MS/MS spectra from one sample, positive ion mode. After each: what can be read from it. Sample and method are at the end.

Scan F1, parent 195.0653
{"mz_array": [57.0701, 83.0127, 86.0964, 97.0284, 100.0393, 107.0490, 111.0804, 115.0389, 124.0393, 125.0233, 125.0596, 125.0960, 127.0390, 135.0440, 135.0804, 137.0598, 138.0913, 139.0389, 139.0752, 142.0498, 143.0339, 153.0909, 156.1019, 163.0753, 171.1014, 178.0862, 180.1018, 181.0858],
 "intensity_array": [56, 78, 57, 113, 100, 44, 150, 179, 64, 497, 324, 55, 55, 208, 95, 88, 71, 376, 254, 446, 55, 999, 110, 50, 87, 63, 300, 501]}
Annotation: Likely formula C10H10O4 ([M+H]+, ion C10H11O4+). Much of the strong signal is not assigned to this ion. Retention 0.5 min.

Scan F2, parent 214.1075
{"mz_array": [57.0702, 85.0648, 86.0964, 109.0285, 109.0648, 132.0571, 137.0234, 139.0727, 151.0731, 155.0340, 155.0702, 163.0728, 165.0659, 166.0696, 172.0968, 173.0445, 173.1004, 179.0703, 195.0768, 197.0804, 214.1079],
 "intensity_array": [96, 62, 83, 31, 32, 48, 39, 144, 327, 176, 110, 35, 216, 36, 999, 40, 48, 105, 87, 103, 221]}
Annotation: Likely formula C10H15NO4 ([M+H]+, ion C10H16NO4+). Retention 0.6 min.
Peak formulas, by exact mass: 214.1079: C10H16NO4+ precursor; 197.0804: C10H13O4+ loss of NH3; 179.0703: C10H11O3+ loss of H2O + NH3; 172.0968: C8H14NO3+ loss of C2H2O; 155.0702: C8H11O3+ loss of C2H5NO; 155.0340: C7H7O4+ loss of C3H9N; 86.0964: C5H12N+ loss of C5H4O4; 85.0648: C5H9O+ loss of C5H7NO3; 57.0702: C4H9+ loss of C6H7NO4

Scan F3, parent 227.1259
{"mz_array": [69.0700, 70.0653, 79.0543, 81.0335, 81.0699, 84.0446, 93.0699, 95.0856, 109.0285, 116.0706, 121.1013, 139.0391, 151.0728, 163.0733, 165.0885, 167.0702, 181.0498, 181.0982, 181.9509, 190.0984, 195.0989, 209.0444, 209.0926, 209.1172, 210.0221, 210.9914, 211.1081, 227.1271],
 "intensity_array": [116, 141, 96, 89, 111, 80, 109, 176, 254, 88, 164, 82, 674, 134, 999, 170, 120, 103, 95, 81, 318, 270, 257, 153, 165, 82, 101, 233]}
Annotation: Losses from the precursor: CH4O to 195.0989. Small ions: 95.0856 C7H11+, 93.0699 C7H9+, 81.0699 C6H9+, 81.0335 C5H5O+, 79.0543 C6H7+, 70.0653 C4H8N+, 69.0700 C5H9+. No formula scored well. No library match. Retention 0.6 min.

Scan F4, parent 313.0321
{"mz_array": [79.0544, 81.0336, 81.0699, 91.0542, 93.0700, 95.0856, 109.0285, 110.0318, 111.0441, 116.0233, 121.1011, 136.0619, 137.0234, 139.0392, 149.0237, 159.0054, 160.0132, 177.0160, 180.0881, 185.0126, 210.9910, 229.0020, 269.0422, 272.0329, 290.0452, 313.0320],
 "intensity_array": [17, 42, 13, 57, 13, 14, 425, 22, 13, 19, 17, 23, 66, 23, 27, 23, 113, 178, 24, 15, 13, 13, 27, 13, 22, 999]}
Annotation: Likely formula C14H10O7 ([M+Na]+, ion C14H10NaO7+). Retention 0.6 min.
Peak formulas, by exact mass: 313.0320: C14H10NaO7+ precursor; 269.0422: C13H10NaO5+ loss of CO2; 177.0160: C7H6NaO4+ loss of C7H4O3; 160.0132: C7H5NaO3+•; 159.0054: C7H4NaO3+ loss of C7H6O4; 149.0237: C8H5O3+ loss of C6H5NaO4; 139.0392: C7H7O3+ loss of C7H3NaO4; 137.0234: C7H5O3+ loss of C7H5NaO4; 109.0285: C6H5O2+; 91.0542: C7H7+; 81.0336: C5H5O+

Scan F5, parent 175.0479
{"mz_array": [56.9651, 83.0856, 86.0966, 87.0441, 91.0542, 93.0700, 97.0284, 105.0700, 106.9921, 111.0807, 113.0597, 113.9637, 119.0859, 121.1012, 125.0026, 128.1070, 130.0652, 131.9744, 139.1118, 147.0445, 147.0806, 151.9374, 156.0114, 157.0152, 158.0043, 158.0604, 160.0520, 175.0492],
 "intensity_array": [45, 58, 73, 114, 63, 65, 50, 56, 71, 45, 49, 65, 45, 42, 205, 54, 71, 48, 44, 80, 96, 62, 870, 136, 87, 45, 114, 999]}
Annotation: The ion is C7H8N2NaO2+. Another ion of the same compound would help confirm this. Retention 0.6 min.

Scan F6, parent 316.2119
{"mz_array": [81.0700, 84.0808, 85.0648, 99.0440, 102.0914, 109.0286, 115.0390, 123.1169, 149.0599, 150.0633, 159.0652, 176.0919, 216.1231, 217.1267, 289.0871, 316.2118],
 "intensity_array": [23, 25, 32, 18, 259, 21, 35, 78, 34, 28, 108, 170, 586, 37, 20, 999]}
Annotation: Tentatively COC(=O)CCC(=O)OCCN1C(C)(C)CC(O)CC1(C)C (C16H29NO5, [M+H]+). Retention 0.6 min.
Peak formulas, by exact mass: 316.2118: C16H30NO5+ precursor; 216.1231: C10H18NO4+ loss of C6H12O; 176.0919: C7H14NO4+ loss of C9H16O; 159.0652: C7H11O4+ loss of C9H19NO; 149.0599: C9H9O2+ loss of C7H21NO3; 123.1169: C9H15+ loss of C7H15NO5; 115.0390: C5H7O3+; 102.0914: C5H12NO+; 85.0648: C5H9O+; 84.0808: C5H10N+
Structure candidates for C16H29NO5 [M+H]+, most likely first: COC(=O)CCC(=O)OCCN1C(C)(C)CC(O)CC1(C)C: 0.64; C=C(CC(=O)OC)OOCCN1C(C)(C)CC(O)CC1(C)C: 0.06; COC(=O)CCC(=O)OCCN1C(C)(C)CCC(O)C1(C)C: 0.03; none of these: 0.27

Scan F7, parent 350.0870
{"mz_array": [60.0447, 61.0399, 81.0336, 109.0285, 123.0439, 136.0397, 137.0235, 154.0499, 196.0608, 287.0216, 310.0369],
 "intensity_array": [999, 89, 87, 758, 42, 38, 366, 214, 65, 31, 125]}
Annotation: Tentative composition C16H16NO8+. Retention 0.6 min.
Peak formulas, by exact mass: 196.0608: C9H10NO4+ loss of C7H6O4; 154.0499: C7H8NO3+ loss of C9H8O5; 137.0235: C7H5O3+; 123.0439: C7H7O2+; 109.0285: C6H5O2+; 81.0336: C5H5O+; 60.0447: C2H6NO+

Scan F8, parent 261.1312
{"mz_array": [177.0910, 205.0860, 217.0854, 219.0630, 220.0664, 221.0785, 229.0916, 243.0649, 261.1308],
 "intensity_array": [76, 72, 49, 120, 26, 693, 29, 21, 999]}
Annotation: Tentative composition C10H22NaO6+. Another ion of the same compound would help confirm this. Retention 0.6 min.

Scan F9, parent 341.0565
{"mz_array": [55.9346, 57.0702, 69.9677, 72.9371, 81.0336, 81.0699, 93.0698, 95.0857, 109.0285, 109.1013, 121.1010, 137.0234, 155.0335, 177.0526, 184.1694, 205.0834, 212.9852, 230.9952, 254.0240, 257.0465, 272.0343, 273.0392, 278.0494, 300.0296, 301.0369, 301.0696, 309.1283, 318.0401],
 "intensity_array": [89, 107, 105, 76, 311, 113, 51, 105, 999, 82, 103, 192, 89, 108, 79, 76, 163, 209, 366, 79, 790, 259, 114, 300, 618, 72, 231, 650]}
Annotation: Likely iron adduct ion: FeC13H19NO6+. Retention 0.7 min.

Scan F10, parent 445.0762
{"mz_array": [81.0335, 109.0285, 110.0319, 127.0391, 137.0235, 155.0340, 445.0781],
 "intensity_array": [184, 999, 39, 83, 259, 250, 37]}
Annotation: Small ions: 155.0340 C7H7O4+, 127.0391 C6H7O3+, 109.0285 C6H5O2+, 81.0335 C5H5O+. No formula scored well. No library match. Retention 0.7 min.

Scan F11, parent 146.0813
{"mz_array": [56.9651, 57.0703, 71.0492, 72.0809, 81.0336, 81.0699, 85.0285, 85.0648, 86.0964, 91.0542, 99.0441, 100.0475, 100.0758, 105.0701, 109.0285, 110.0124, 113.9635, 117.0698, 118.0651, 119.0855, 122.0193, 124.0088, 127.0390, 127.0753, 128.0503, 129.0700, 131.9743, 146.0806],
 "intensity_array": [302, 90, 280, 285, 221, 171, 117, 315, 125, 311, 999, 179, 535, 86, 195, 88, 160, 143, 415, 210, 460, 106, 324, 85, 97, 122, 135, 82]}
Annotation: Likely formula C6H11NO3 ([M+H]+, ion C6H12NO3+). Retention 0.7 min.

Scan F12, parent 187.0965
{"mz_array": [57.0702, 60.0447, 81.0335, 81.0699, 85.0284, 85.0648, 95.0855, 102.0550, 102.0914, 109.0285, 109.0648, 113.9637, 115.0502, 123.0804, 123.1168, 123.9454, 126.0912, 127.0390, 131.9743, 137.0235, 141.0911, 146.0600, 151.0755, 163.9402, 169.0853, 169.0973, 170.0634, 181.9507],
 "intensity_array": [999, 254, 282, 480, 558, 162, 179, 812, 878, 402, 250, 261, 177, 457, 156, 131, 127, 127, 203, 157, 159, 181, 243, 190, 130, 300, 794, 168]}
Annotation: Likely formula C9H14O4 ([M+H]+, ion C9H15O4+). Retention 0.7 min.

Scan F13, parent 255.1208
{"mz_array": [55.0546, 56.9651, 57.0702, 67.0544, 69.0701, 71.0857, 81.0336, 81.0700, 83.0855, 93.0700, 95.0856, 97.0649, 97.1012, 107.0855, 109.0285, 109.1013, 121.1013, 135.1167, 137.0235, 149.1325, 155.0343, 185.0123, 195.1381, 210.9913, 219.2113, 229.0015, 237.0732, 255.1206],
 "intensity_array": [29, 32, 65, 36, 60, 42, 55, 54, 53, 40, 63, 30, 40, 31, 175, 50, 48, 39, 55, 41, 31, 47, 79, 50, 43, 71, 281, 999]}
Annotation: Small ions: 149.1325 C11H17+, 135.1167 C10H15+, 109.1013 C8H13+, 109.0285 C6H5O2+, 107.0855 C8H11+, 97.1012 C7H13+, 97.0649 C6H9O+, 95.0856 C7H11+, 93.0700 C7H9+, 83.0855 C6H11+, 81.0700 C6H9+, 81.0336 C5H5O+, 71.0857 C5H11+, 69.0701 C5H9+, 67.0544 C5H7+, 57.0702 C4H9+, 55.0546 C4H7+. No formula scored well. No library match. Retention 0.7 min.

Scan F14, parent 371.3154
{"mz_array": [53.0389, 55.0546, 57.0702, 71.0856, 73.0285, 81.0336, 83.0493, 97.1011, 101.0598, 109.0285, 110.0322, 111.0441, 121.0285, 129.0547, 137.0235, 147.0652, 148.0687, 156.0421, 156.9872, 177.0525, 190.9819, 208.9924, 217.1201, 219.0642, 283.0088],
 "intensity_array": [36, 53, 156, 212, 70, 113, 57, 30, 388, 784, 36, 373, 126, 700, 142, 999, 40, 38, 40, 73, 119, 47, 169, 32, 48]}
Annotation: Likely Di(2-ethylhexyl) adipate, CCCCC(CC)COC(=O)CCCCC(=O)OCC(CC)CCCC (C22H42O4, [M+H]+). Likely class: Fatty Acyls. Retention 0.7 min.
Peak formulas, by exact mass: 147.0652: C6H11O4+; 129.0547: C6H9O3+; 111.0441: C6H7O2+; 109.0285: C6H5O2+; 101.0598: C5H9O2+; 83.0493: C5H7O+; 81.0336: C5H5O+; 73.0285: C3H5O2+; 71.0856: C5H11+; 57.0702: C4H9+ (*CCCC); 55.0546: C4H7+
Structure candidates for C22H42O4 [M+H]+, most likely first: Di(2-ethylhexyl) adipate, CCCCC(CC)COC(=O)CCCCC(=O)OCC(CC)CCCC: 0.84; none of these: 0.16

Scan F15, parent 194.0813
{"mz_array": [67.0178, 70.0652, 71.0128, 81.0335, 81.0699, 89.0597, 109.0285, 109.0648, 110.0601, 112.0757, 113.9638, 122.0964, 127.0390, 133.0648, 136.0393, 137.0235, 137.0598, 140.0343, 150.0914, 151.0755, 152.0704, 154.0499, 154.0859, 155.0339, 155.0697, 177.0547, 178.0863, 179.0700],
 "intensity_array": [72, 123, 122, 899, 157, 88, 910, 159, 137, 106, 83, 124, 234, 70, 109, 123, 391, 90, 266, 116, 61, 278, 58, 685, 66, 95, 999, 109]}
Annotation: The ion is C10H12NO3+. Retention 0.7 min.
Peak formulas, by exact mass: 177.0547: C10H9O3+ loss of NH3; 155.0697: C8H11O3+ loss of C2HN; 154.0499: C7H8NO3+ loss of C3H4; 152.0704: C8H10NO2+ loss of C2H2O; 151.0755: C9H11O2+ loss of HNCO; 150.0914: C9H12NO+ loss of CO2; 140.0343: C6H6NO3+ loss of C4H6; 137.0598: C8H9O2+ loss of C2H3NO; 137.0235: C7H5O3+ loss of C3H7N; 136.0393: C7H6NO2+ loss of C3H6O; 133.0648: C9H9O+ loss of CH3NO2; 127.0390: C6H7O3+ loss of C4H5N; 122.0964: C8H12N+ loss of C2O3; 112.0757: C6H10NO+ loss of C4H2O2; 110.0601: C6H8NO+ loss of C4H4O2; 109.0648: C7H9O+ loss of C3H3NO2; 109.0285: C6H5O2+ loss of C4H7NO; 89.0597: C4H9O2+ loss of C6H3NO; 81.0699: C6H9+ loss of C4H3NO3; 81.0335: C5H5O+ loss of C5H7NO2; 71.0128: C3H3O2+ loss of C7H9NO; 70.0652: C4H8N+ loss of C6H4O3; 67.0178: C4H3O+ loss of C6H9NO2

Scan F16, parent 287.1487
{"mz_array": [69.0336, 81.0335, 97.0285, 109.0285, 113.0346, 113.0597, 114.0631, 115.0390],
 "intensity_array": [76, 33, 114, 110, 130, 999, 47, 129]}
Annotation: Tentatively C=C(C)C(=O)OCCOCCOCCOC(=O)C(=C)C (C14H22O6, [M+H]+). Retention 0.7 min.
Peak formulas, by exact mass: 115.0390: C5H7O3+ loss of C9H16O3; 113.0597: C6H9O2+ loss of C8H14O4; 109.0285: C6H5O2+ loss of C8H18O4; 97.0285: C5H5O2+ loss of C9H18O4; 69.0336: C4H5O+
Structure candidates for C14H22O6 [M+H]+, most likely first: C=C(C)C(=O)OCCOCCOCCOC(=O)C(=C)C: 0.51; none of these: 0.49

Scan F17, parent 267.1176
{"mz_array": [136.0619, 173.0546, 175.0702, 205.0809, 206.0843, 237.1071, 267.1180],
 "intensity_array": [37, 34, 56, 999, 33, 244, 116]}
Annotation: Likely formula C8H16N6O3 ([M+Na]+, ion C8H16N6NaO3+). Retention 0.7 min.
Peak formulas, by exact mass: 267.1180: C8H16N6NaO3+ precursor; 237.1071: C7H14N6NaO2+ loss of CH2O; 205.0809: C6H10N6NaO+ loss of C2H6O2
Structure candidates for C8H16N6O3 [M+Na]+, most likely first: COCN(COC)c1nc(N)nc(NCO)n1: 0.47; COCNc1nc(NCO)nc(NCOC)n1: 0.10; COCNc1nc(N)nc(N(CO)COC)n1: 0.05; none of these: 0.38

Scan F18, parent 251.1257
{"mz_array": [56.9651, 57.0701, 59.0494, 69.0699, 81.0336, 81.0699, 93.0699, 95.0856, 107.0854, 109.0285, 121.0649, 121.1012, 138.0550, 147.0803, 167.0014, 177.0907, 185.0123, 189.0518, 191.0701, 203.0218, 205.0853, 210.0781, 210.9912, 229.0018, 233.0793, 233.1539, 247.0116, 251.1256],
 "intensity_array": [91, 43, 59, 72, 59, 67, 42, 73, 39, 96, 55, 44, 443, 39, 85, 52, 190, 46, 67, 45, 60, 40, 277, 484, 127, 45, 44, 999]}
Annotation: Tentative composition C12H20NaO4+. Another ion of the same compound would help confirm this. Retention 0.7 min.

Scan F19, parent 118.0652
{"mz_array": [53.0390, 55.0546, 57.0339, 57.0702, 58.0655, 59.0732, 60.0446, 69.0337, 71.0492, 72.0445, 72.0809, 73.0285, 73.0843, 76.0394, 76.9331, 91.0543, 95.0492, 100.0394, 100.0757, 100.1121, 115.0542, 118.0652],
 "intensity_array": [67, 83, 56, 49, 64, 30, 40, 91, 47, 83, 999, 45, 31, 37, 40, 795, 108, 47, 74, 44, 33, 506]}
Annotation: Tentative composition C8H8N+. Retention 0.8 min.

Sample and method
Source: Alternaria
Mass spectrometer: Q Exactive
Extract: ethyl acetate
Time: 3 weeks
Material: fungal culture extract
Method: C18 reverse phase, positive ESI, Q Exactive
Dataset: Chemical and Genetic Fungal Diversity
Accession: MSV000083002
